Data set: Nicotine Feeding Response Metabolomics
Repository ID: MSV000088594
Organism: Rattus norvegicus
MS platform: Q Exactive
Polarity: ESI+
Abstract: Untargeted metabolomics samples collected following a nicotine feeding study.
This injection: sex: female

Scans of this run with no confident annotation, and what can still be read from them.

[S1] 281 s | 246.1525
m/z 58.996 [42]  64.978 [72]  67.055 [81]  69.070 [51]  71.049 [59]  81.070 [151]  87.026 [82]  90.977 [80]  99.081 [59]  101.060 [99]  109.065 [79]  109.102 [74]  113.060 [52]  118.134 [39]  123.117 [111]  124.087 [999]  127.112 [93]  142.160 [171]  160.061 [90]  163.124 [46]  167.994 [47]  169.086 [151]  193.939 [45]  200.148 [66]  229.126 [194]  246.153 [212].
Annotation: Tentative composition C12H24NO2S+.

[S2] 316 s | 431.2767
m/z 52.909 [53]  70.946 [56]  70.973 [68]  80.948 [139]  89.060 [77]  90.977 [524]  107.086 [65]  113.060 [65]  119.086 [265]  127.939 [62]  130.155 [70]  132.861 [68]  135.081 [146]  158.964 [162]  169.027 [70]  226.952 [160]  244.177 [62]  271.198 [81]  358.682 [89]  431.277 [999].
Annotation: Tentative composition C24H40NaO5+. Another ion of the same compound would help confirm this.

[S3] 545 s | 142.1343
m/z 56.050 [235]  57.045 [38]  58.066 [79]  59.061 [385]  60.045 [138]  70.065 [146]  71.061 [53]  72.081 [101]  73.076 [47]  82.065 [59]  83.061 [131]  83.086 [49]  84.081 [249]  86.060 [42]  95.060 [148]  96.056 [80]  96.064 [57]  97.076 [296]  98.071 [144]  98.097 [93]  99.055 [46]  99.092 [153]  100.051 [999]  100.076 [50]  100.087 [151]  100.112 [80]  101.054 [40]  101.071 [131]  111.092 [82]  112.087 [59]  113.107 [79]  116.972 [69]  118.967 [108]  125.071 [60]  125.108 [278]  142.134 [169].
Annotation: The ion is C7H16N3+. Confidence 0.96.
Peaks:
- 56.050 C3H6N+ (loss of C4H10N2)
- 58.066 C3H8N+ (loss of C4H8N2)
- 59.061 C2H7N2+ (loss of C5H9N)
- 70.065 C4H8N+ (loss of C3H8N2)
- 71.061 C3H7N2+ (loss of C4H9N)
- 72.081 C4H10N+ (loss of C3H6N2)
- 73.076 C3H9N2+ (loss of C4H7N)
- 82.065 C5H8N+ (loss of C2H8N2)
- 83.061 C4H7N2+ (loss of C3H9N)
- 83.086 C6H11+ (loss of CH5N3)
- 84.081 C5H10N+ (loss of C2H6N2)
- 97.076 C5H9N2+ (loss of C2H7N)
- 98.071 C4H8N3+ (loss of C3H8)
- 98.097 C6H12N+ (loss of CH4N2)
- 99.092 C5H11N2+ (loss of C2H5N)
- 100.087 C4H10N3+ (loss of C3H6)
- 100.112 C6H14N+ (loss of CH2N2)
- 111.092 C6H11N2+ (loss of CH5N)
- 112.087 C5H10N3+ (loss of C2H6)
- 113.107 C6H13N2+ (loss of CH3N)
- 125.108 C7H13N2+ (loss of NH3)
- 142.134 precursor
